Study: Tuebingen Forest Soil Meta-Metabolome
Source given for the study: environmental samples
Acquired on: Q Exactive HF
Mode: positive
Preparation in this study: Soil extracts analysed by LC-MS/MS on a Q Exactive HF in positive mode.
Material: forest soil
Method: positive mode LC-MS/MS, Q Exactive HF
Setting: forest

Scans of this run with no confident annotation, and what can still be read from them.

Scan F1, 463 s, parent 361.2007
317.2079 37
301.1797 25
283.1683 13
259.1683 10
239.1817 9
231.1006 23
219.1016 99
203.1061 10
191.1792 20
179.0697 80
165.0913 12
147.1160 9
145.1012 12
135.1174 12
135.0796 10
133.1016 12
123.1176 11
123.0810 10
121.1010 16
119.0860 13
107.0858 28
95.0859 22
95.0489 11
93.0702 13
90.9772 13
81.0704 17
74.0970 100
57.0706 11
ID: Ion C21H29O5+, likely [M+H]+ of C21H28O5; structure open. Confidence 0.84.
Assigned peaks: 57.0706: C4H9+; 81.0704: C6H9+; 93.0702: C7H9+; 95.0489: C6H7O+; 95.0859: C7H11+; 107.0858: C8H11+; 119.0860: C9H11+; 123.0810: C8H11O+; 123.1176: C9H15+; 135.1174: C10H15+; 145.1012: C11H13+; 147.1160: C11H15+; 165.0913: C10H13O2+; 179.0697: C10H11O3+; 191.1792: C14H23+; 203.1061: C13H15O2+; 219.1016: C13H15O3+; 301.1797: C19H25O3+ (loss of C2H4O2)
Chance of each structure for C21H28O5 [M+H]+: COC(=O)c1cc2c(cc1OC)C1(C)CCCC(C)(C(=O)OC)C1CC2, p=0.21; COC(=O)C1(C)CCCC2(C)c3ccc(C(C)(C)OO)cc3C(=O)CC12, p=0.14; COC(=O)C1(C)CCCC2(C)c3cc(OC)c(OC(C)=O)cc3CCC12, p=0.13; COC(=O)C1(C)CCCC2(C)C3=C(CCC12)C(O)=C(C(C)C)C(=O)C3=O, p=0.05; COC(=O)C1(C)CCCC2(C)c3cc(OCCC(=O)O)ccc3CCC12, p=0.05; something else, p=0.42

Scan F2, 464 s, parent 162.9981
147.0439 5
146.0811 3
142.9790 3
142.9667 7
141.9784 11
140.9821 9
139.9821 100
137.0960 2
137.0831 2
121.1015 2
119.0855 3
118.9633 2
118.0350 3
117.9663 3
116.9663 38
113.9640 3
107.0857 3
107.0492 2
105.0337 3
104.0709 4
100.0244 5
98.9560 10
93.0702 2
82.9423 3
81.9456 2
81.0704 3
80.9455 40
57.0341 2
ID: Reads as inorganic or metal-containing ion. Confidence 0.80.

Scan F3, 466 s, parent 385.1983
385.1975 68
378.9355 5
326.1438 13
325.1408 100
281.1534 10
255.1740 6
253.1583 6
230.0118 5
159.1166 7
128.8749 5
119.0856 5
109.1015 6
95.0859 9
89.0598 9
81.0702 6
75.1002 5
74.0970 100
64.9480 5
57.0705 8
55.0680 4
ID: Ion formula C21H30NaO5+; adduct and structure open. This ion alone may not settle the call.

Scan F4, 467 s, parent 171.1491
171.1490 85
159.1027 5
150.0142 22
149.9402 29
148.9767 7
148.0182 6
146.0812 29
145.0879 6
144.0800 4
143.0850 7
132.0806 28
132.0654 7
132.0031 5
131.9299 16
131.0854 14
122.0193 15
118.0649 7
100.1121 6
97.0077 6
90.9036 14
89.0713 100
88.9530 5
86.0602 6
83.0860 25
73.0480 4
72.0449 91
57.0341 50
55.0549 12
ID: Ion C9H19N2O+, likely [M+H]+ of C9H18N2O; structure open. Confidence 0.72.
Assigned peaks: 55.0549: C4H7+; 57.0341: C3H5O+; 72.0449: C3H6NO+ (loss of C6H13N); 83.0860: C6H11+ (loss of C3H8N2O); 86.0602: C4H8NO+ (loss of C5H11N); 89.0713: C3H9N2O+ (loss of C6H10); 100.1121: C6H14N+ (loss of C3H5NO); 171.1490: C9H19N2O+ (precursor)

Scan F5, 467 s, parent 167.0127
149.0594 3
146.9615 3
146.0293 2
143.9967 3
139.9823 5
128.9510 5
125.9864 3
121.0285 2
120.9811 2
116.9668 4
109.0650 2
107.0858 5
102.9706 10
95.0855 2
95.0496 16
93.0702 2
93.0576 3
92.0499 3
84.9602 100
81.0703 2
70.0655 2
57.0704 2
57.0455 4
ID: Reads as inorganic or metal-containing ion. This scan alone may not settle the call. Confidence 0.78.

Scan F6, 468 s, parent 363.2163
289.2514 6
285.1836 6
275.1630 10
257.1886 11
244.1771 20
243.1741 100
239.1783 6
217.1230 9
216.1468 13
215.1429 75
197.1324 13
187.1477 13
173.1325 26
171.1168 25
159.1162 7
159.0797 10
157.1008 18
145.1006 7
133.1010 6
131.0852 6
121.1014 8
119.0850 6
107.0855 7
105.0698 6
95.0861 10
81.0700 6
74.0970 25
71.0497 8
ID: Ion C21H31O5+, likely [M+H]+ of C21H30O5; structure open. Confidence 0.85.
Assigned peaks: 71.0497: C4H7O+; 81.0700: C6H9+; 95.0861: C7H11+; 105.0698: C8H9+; 107.0855: C8H11+; 119.0850: C9H11+; 131.0852: C10H11+; 145.1006: C11H13+; 157.1008: C12H13+; 159.0797: C11H11O+; 159.1162: C12H15+; 171.1168: C13H15+; 173.1325: C13H17+; 187.1477: C14H19+; 197.1324: C15H17+; 215.1429: C15H19O+; 217.1230: C14H17O2+; 243.1741: C17H23O+

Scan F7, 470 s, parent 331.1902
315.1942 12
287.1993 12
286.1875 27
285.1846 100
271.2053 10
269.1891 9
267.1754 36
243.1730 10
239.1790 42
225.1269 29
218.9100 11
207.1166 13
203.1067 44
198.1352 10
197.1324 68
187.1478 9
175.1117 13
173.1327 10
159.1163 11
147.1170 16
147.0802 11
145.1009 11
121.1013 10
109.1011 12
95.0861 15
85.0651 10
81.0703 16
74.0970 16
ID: Ion C20H27O4+, likely [M+H]+ of C20H26O4; structure open. Confidence 0.90.
Assigned peaks: 81.0703: C6H9+; 85.0651: C5H9O+; 95.0861: C7H11+; 109.1011: C8H13+; 145.1009: C11H13+; 147.0802: C10H11O+; 147.1170: C11H15+; 159.1163: C12H15+; 173.1327: C13H17+; 175.1117: C12H15O+; 187.1478: C14H19+; 197.1324: C15H17+; 203.1067: C13H15O2+; 225.1269: C16H17O+; 239.1790: C18H23+ (loss of C2H4O4); 267.1754: C19H23O+ (loss of CH2O2 + H2O); 285.1846: C19H25O2+ (loss of CH2O2)

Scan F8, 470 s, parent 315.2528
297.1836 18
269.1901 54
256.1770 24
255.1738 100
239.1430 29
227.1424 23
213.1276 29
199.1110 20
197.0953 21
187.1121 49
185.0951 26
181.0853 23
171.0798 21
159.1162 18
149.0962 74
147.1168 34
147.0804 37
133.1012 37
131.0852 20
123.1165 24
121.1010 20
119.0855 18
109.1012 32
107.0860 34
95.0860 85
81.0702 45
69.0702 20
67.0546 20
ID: Ion formula probably C18H35O4+. Confidence 0.81.
Assigned peaks: 67.0546: C5H7+; 69.0702: C5H9+; 81.0702: C6H9+; 95.0860: C7H11+; 107.0860: C8H11+; 109.1012: C8H13+; 119.0855: C9H11+; 123.1165: C9H15+; 131.0852: C10H11+; 147.0804: C10H11O+; 147.1168: C11H15+; 149.0962: C10H13O+; 159.1162: C12H15+
